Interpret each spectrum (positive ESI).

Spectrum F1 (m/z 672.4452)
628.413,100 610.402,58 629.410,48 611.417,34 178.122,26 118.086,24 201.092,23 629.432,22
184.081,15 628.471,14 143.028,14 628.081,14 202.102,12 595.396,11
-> Mass differences fit HNCO to 629.432. Low-mass fragments fit 118.086 C5H12NO2+. RT = 12.0 min

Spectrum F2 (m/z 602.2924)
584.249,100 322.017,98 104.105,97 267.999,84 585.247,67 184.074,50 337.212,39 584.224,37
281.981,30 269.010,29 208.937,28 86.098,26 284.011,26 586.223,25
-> Low-mass fragments fit 104.105 C5H14NO+, 86.098 C5H12N+. RT = 13.6 min

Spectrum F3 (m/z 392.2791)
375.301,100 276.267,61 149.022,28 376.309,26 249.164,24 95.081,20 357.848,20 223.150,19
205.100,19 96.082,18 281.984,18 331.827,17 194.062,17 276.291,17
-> Low-mass fragments fit 96.082 C6H10N+. RT = 12.9 min

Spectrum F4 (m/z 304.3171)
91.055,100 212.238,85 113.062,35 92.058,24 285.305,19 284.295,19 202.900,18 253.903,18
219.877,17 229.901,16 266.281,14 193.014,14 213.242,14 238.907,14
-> Unknown. RT = 13.0 min

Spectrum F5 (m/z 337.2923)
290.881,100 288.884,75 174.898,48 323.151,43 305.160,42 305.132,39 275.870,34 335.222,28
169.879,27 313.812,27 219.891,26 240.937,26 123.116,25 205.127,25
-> Unknown. RT = 13.4 min

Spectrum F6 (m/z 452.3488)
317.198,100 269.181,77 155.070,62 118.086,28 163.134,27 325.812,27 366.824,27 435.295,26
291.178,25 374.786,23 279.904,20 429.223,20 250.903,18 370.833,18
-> Low-mass fragments fit 118.086 C5H12NO2+. RT = 14.1 min

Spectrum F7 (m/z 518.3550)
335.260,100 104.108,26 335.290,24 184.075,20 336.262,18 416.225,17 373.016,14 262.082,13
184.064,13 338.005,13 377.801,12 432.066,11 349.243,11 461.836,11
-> Low-mass fragments fit 104.108 C5H14NO+. RT = 12.0 min

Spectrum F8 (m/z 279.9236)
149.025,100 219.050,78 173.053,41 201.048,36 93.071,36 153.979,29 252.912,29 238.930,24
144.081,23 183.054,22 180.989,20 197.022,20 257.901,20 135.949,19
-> Mass differences fit HCN to 252.912. RT = 13.4 min
